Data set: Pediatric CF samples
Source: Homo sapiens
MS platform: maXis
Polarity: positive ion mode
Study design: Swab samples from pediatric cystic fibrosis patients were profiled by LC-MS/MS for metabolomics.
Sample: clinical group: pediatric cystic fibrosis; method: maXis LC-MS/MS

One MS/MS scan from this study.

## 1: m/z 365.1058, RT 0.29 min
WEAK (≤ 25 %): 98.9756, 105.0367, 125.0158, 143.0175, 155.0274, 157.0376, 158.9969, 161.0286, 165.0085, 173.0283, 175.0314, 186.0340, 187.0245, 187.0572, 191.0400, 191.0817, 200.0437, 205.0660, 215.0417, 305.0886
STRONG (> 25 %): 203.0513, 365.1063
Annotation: Ion formula C12H22NaO11+; adduct and structure open. This scan alone may not settle the call.
